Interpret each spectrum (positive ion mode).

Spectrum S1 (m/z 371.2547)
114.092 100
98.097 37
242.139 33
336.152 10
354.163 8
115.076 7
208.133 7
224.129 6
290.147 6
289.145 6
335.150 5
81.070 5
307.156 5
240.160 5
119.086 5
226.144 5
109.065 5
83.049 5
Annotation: Low-mass fragments fit 115.076 C6H11O2+, 114.092 C6H12NO+, 98.097 C6H12N+, 81.070 C6H9+. Candidate ion formulas, none certain: C19H35N2O5+ 0.45. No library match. Eluted at 337 s.

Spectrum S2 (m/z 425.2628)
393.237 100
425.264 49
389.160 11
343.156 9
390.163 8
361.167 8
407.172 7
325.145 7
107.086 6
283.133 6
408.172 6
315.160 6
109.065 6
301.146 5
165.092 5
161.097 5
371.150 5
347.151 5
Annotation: Likely formula C10H19NO3 ([2M+Na]+, ion C20H38N2NaO6+). This ion alone may not settle the call. Eluted at 337 s.
Assigned peaks: 107.086: C8H11+ | 109.065: C7H9O+ | 161.097: C11H13O+ | 165.092: C10H13O2+ | 393.237: C19H34N2NaO5+ | 425.264: C20H38N2NaO6+ precursor

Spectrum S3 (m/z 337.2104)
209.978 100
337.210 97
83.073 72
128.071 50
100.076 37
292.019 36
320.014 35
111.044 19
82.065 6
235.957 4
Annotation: Likely formula C16H30N2O4 ([M+Na]+, ion C16H30N2NaO4+). This ion alone may not settle the call. Eluted at 339 s.
Assigned peaks: 82.065: C5H8N+ | 100.076: C5H10NO+ | 111.044: C6H7O2+ | 128.071: C6H10NO2+ | 337.210: C16H30N2NaO4+ precursor

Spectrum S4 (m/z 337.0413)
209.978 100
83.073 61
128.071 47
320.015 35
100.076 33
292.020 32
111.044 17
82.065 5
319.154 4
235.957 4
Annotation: Losses from the precursor: NH3 to 320.015, CH3NO to 292.020. Candidate ion formulas, none certain: C15H14ClN2O3S+ 0.63; C8H15N2NaO9P+ 0.33. Top candidate: [M+H]+ of C15H13ClN2O3S. Under C15H14ClN2O3S+: peaks explained: 320.015 C15H11ClNO3S+, 292.020 C14H11ClNO2S+, 209.978 C9H5ClNOS+, 128.071 C6H10NO2+, 111.044 C6H7O2+, 100.076 C5H10NO+, 82.065 C5H8N+. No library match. Eluted at 340 s.

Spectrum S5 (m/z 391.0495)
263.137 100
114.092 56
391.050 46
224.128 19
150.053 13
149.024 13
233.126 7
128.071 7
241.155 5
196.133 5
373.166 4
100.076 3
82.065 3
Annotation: Low-mass fragments fit 128.071 C6H10NO2+, 114.092 C6H12NO+. No formula scored well. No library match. Eluted at 340 s.

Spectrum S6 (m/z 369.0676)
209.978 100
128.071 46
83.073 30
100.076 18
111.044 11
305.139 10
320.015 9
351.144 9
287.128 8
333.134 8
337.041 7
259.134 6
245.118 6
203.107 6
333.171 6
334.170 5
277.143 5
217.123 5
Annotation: Low-mass fragments fit 128.071 C6H10NO2+, 111.044 C6H7O2+, 100.076 C5H10NO+. Candidate ion formulas, none certain: C16H18ClN2O4S+ 0.38. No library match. Eluted at 340 s.

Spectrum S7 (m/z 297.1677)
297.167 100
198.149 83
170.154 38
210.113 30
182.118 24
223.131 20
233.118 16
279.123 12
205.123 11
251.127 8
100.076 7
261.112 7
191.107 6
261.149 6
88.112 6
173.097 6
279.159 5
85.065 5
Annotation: The ion is C14H26NaO5+. This scan alone may not settle the call. Much of the strong signal is not assigned to this ion. Eluted at 343 s.

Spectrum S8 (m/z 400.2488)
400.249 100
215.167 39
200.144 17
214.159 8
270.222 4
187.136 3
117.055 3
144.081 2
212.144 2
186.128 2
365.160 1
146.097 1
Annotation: Ion formula probably C24H34NO4+. Eluted at 343 s.
Assigned peaks: 117.055: C5H9O3+ | 144.081: C10H10N+ | 186.128: C13H16N+ | 200.144: C14H18N+ | 212.144: C15H18N+ | 214.159: C15H20N+ | 215.167: C15H21N+• | 270.222: C19H28N+ | 400.249: C24H34NO4+ precursor

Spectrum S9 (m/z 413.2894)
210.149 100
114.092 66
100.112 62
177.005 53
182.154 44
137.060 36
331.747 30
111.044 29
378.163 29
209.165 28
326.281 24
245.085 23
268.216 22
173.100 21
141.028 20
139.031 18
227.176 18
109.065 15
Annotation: Low-mass fragments fit 137.060 C8H9O2+, 114.092 C6H12NO+, 111.044 C6H7O2+, 109.065 C7H9O+, 100.112 C6H14N+. No formula scored well. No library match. Eluted at 347 s.

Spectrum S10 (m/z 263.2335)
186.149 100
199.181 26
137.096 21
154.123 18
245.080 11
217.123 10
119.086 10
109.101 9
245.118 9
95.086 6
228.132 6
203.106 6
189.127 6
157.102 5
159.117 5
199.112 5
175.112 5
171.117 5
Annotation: No formula scored well. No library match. Eluted at 350 s.

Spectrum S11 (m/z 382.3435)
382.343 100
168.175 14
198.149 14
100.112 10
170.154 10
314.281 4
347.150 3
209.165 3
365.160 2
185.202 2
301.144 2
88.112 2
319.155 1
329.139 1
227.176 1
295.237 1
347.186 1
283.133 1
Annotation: Losses from the precursor: C5H8 to 314.281. Low-mass fragments fit 170.154 C10H20NO+, 168.175 C11H22N+, 100.112 C6H14N+, 88.112 C5H14N+. Candidate ion formulas, none certain: C22H44N3O2+ 0.35. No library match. Eluted at 350 s.

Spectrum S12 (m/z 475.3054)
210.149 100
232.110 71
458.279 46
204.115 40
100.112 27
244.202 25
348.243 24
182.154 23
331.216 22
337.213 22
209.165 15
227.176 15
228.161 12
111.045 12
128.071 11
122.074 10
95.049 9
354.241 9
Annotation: Losses from the precursor: NH3 to 458.279. Low-mass fragments fit 100.112 C6H14N+, 95.049 C6H7O+. Candidate ion formulas, none certain: C24H44KN4O3+ 0.11; C27H40N4NaO2+ 0.11. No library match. Eluted at 352 s.

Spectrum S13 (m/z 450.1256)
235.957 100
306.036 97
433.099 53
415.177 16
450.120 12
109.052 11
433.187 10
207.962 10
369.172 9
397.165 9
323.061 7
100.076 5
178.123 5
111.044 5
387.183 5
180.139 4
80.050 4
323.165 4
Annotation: Losses from the precursor: NH3 to 433.099. Candidate ion formulas, none certain: C21H25ClN3O4S+ 0.58. Under C21H25ClN3O4S+: assigned ions: 433.099 C21H22ClN2O4S+, 323.061 C15H16ClN2O2S+, 306.036 C15H13ClNO2S+, 180.139 C11H18NO+, 178.123 C11H16NO+, 111.044 C6H7O2+, 109.052 C3H10ClN2+, 100.076 C5H10NO+, 80.050 C5H6N+. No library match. Eluted at 353 s.

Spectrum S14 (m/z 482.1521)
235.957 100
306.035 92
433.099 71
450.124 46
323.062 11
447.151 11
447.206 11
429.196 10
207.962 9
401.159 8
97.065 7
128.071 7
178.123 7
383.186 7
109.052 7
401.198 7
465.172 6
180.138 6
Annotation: Low-mass fragments fit 128.071 C6H10NO2+, 97.065 C6H9O+. No formula scored well. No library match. Eluted at 353 s.

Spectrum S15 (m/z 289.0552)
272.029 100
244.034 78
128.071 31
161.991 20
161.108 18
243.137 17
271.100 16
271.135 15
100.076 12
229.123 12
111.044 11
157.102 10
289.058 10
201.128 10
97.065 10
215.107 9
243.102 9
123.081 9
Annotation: Losses from the precursor: NH3 to 272.029, CH3NO to 244.034. Low-mass fragments fit 111.044 C6H7O2+, 97.065 C6H9O+. Candidate ion formulas, none certain: C11H18BrN2O2+ 0.32. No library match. Eluted at 354 s.

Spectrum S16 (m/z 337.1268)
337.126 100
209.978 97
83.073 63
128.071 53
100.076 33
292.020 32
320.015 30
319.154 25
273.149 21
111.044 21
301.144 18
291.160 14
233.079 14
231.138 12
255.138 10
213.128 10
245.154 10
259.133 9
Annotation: Reads as metal adduct ion. Eluted at 354 s.

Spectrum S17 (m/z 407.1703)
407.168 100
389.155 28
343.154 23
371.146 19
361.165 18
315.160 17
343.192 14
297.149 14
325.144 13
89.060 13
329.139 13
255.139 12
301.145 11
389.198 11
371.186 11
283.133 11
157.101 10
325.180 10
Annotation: Likely formula C21H26O8 ([M+H]+, ion C21H27O8+). This scan alone may not settle the call. Eluted at 356 s.
Assigned peaks: 89.060: C4H9O2+ | 157.101: C12H13+ | 283.133: C18H19O3+ | 297.149: C19H21O3+ | 301.145: C18H21O4+ | 315.160: C19H23O4+ | 325.144: C20H21O4+ | 329.139: C19H21O5+ | 343.154: C20H23O5+ | 361.165: C20H25O6+ | 407.168: C21H27O8+ precursor

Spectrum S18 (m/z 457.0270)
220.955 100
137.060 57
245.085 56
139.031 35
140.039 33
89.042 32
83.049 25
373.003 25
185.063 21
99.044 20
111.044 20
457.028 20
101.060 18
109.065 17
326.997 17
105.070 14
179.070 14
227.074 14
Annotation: Low-mass fragments fit 137.060 C8H9O2+, 111.044 C6H7O2+, 109.065 C7H9O+, 105.070 C8H9+, 101.060 C5H9O2+, 99.044 C5H7O2+, 83.049 C5H7O+. No formula scored well. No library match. Eluted at 358 s.

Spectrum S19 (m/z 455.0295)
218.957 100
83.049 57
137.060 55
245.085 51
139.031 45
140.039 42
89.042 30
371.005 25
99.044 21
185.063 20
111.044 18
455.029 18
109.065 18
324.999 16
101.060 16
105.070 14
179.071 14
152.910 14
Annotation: Low-mass fragments fit 137.060 C8H9O2+, 111.044 C6H7O2+, 109.065 C7H9O+, 105.070 C8H9+, 101.060 C5H9O2+, 99.044 C5H7O2+, 83.049 C5H7O+. No formula scored well. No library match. Eluted at 358 s.

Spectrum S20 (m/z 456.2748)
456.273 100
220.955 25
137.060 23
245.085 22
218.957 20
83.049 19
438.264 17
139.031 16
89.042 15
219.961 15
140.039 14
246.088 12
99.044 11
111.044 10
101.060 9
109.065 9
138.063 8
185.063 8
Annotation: Ion formula probably C27H38NO5+. Eluted at 359 s.

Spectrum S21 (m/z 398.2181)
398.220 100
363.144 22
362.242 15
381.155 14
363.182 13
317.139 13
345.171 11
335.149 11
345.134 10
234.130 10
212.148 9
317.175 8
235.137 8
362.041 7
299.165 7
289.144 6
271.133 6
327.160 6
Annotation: Likely formula C20H28O7 ([M+NH4]+, ion C20H32NO7+). Eluted at 359 s.
Assigned peaks: 271.133: C17H19O3+ | 289.144: C17H21O4+ | 299.165: C19H23O3+ | 317.139: C18H21O5+ | 317.175: C19H25O4+ | 327.160: C20H23O4+ | 335.149: C18H23O6+ | 345.171: C20H25O5+ | 363.182: C20H27O6+ | 398.220: C20H32NO7+ precursor

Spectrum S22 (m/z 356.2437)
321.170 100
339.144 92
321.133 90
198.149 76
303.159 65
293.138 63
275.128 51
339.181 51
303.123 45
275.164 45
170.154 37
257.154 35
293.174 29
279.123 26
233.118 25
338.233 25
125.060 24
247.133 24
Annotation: Losses from the precursor: H2O to 338.233. Low-mass fragments fit 170.154 C10H20NO+, 125.060 C7H9O2+. No formula scored well. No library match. Eluted at 362 s.

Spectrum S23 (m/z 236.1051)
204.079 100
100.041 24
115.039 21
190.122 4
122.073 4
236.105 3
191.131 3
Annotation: Likely formula C10H18ClNO3 ([M+H]+, ion C10H19ClNO3+). Class: Fatty Acyls. Eluted at 364 s.
Assigned peaks: 115.039: C5H7O3+ | 204.079: C9H15ClNO2+ | 236.105: C10H19ClNO3+ precursor
Structure candidates for C10H18ClNO3 [M+H]+, most likely first: COC(=O)CCC(=O)NCCCCCCl (in silico) 0.23 | not listed 0.77

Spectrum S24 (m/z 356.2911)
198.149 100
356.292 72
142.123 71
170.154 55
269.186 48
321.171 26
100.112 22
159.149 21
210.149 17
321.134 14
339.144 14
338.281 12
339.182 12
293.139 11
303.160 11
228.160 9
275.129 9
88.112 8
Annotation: Likely formula C19H37N3O3 ([M+H]+, ion C19H38N3O3+). Eluted at 366 s.
Assigned peaks: 88.112: C5H14N+ | 100.112: C6H14N+ | 142.123: C8H16NO+ | 159.149: C8H19N2O+ | 170.154: C10H20NO+ | 198.149: C11H20NO2+ | 210.149: C12H20NO2+ | 228.160: C12H22NO3+ | 269.186: C14H25N2O3+ | 338.281: C19H36N3O2+ | 356.292: C19H38N3O3+ precursor

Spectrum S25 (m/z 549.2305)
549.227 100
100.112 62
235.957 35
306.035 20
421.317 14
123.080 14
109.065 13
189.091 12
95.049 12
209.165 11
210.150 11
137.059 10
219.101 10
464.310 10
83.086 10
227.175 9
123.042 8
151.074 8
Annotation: Low-mass fragments fit 109.065 C7H9O+, 100.112 C6H14N+, 95.049 C6H7O+, 83.086 C6H11+. No formula scored well. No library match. Eluted at 367 s.

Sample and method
Source given for the study: environmental samples
Instrument: Q Exactive
Setting: dark incubation experiment
Material: seawater dissolved organic matter extract
Extract: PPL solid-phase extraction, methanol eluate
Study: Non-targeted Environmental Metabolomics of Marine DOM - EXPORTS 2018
